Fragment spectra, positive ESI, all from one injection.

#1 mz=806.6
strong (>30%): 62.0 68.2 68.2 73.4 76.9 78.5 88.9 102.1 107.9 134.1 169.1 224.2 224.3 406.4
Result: Composition C46H81NO8P+; not identified further. This scan alone may not settle the call. Elutes at 11.3 min. Collision energy 30.

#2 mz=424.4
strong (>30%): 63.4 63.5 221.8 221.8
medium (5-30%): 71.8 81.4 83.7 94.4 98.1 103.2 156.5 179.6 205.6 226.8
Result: Composition C22H50NO6+; not identified further. This scan alone may not settle the call. Elutes at 11.3 min. Collision energy 30.

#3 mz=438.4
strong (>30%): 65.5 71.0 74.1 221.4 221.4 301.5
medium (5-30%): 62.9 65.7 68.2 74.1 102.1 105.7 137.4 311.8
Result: Composition C23H52NO6+; not identified further. This scan alone may not settle the call. Elutes at 11.4 min. Collision energy 30.

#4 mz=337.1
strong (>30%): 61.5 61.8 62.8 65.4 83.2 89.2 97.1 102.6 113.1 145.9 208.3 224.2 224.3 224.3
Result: Composition C18H18NaO5+; not identified further. This ion alone may not settle the call. Elutes at 11.2 min. Collision energy 30.

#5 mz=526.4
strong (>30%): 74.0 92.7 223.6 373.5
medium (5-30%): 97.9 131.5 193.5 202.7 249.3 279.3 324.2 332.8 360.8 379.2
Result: Composition C27H60NO8+; not identified further. This scan alone may not settle the call. Elutes at 11.4 min. Collision energy 30.

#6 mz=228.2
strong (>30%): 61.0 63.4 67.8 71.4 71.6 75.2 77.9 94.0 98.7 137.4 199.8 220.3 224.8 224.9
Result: Composition C13H26NO2+; not identified further. This scan alone may not settle the call. Elutes at 11.3 min. Collision energy 30.

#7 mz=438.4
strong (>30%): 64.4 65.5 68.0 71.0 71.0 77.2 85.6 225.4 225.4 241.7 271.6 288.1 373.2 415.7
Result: Composition C23H52NO6+; not identified further. This scan alone may not settle the call. Elutes at 11.2 min. Collision energy 30.

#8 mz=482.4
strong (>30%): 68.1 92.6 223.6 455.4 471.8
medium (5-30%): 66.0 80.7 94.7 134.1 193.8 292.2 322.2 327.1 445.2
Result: Composition C25H56NO7+; not identified further. This scan alone may not settle the call. Elutes at 11.2 min. Collision energy 30.

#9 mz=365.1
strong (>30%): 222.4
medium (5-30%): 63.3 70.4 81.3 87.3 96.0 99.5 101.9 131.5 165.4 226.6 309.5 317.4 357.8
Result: Best ion formula, uncertain: C20H22NaO5+. This ion alone may not settle the call. Elutes at 11.2 min. Collision energy 30.

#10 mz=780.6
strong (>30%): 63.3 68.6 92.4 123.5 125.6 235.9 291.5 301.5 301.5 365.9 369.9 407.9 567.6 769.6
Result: Best ion formula, uncertain: C42H80NNaO8P+. This scan alone may not settle the call. Elutes at 11.4 min. Collision energy 30.

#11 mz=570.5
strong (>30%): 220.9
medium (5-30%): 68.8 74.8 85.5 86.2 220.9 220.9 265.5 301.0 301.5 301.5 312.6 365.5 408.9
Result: Composition C29H64NO9+; not identified further. This scan alone may not settle the call. Elutes at 11.2 min. Collision energy 30.

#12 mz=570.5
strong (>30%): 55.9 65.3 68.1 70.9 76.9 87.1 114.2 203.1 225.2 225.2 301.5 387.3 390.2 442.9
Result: Composition C29H64NO9+; not identified further. This scan alone may not settle the call. Elutes at 11.3 min. Collision energy 30.

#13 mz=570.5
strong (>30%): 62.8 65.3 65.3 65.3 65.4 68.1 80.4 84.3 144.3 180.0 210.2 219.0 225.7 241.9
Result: Composition C29H64NO9+; not identified further. This scan alone may not settle the call. Elutes at 11.4 min. Collision energy 30.

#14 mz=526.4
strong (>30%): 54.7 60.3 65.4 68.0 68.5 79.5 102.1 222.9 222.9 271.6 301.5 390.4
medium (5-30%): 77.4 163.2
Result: Composition C27H60NO8+; not identified further. This scan alone may not settle the call. Elutes at 11.3 min. Collision energy 30.

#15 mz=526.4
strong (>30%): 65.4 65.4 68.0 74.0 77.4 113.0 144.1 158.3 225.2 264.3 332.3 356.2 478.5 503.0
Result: Composition C27H60NO8+; not identified further. This scan alone may not settle the call. Elutes at 11.2 min. Collision energy 30.

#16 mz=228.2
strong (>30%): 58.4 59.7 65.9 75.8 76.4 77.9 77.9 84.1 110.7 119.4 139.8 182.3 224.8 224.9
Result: Composition C13H26NO2+; not identified further. This scan alone may not settle the call. Elutes at 11.2 min. Collision energy 30.

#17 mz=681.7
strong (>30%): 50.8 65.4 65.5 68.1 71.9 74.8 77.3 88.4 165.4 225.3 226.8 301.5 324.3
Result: Composition C42H85N2O4+; not identified further. This scan alone may not settle the call. Elutes at 11.3 min. Collision energy 30.

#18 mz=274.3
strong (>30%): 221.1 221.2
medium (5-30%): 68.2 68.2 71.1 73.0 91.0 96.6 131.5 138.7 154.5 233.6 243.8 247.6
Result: Composition C16H36NO2+; not identified further. This scan alone may not settle the call. Elutes at 11.2 min. Collision energy 30.

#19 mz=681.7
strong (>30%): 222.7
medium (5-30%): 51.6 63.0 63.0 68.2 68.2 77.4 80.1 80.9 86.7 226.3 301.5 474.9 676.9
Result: Composition C42H85N2O4+; not identified further. This scan alone may not settle the call. Elutes at 11.4 min. Collision energy 30.

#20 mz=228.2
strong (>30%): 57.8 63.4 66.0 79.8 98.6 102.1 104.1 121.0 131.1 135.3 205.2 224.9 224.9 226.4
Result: Composition C13H26NO2+; not identified further. This scan alone may not settle the call. Elutes at 11.4 min. Collision energy 30.

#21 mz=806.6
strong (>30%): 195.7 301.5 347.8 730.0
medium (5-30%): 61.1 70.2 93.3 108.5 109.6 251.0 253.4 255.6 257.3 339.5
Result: Composition C46H81NO8P+; not identified further. This scan alone may not settle the call. Elutes at 11.2 min. Collision energy 30.

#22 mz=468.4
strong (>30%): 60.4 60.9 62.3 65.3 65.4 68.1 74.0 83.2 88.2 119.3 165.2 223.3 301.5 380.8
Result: Composition C24H54NO7+; not identified further. This scan alone may not settle the call. Elutes at 11.4 min. Collision energy 30.

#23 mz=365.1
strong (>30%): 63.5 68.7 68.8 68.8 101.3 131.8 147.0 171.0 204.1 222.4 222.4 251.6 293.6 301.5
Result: Best ion formula, uncertain: C20H22NaO5+. This ion alone may not settle the call. Elutes at 11.3 min. Collision energy 30.

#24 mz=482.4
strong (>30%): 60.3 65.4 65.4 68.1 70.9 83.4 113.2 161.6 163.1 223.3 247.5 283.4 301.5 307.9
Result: Composition C25H56NO7+; not identified further. This scan alone may not settle the call. Elutes at 11.4 min. Collision energy 30.

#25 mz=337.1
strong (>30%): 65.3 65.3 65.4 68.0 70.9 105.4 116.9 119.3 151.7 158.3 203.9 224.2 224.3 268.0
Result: Composition C18H18NaO5+; not identified further. This ion alone may not settle the call. Elutes at 11.3 min. Collision energy 30.

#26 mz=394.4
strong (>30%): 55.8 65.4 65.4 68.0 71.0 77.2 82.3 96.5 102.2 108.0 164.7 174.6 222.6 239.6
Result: Composition C21H48NO5+; not identified further. This scan alone may not settle the call. Elutes at 11.4 min. Collision energy 30.

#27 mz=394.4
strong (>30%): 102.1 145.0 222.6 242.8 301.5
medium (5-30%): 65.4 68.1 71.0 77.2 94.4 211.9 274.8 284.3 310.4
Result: Composition C21H48NO5+; not identified further. This scan alone may not settle the call. Elutes at 11.2 min. Collision energy 30.

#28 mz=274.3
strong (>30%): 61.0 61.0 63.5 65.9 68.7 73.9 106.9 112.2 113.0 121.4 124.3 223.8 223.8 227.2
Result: Composition C16H36NO2+; not identified further. This scan alone may not settle the call. Elutes at 11.5 min. Collision energy 30.

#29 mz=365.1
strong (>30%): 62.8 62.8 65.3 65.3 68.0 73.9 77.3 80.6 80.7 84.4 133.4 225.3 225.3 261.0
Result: Best ion formula, uncertain: C20H22NaO5+. This ion alone may not settle the call. Elutes at 11.4 min. Collision energy 30.

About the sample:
MS platform: Thermo Q Exactive HF-X Orbitrap
Sample: method: reversed phase C30, polarity switching; run type: pooled QC; sample source: Plasma VLDL Fraction; sec fraction: QC Pool; chromatography: Reversed phase; Thermo Accucore C30 (150 x 2.1 mm, 2.6 µm); material: Blood (plasma)
Project: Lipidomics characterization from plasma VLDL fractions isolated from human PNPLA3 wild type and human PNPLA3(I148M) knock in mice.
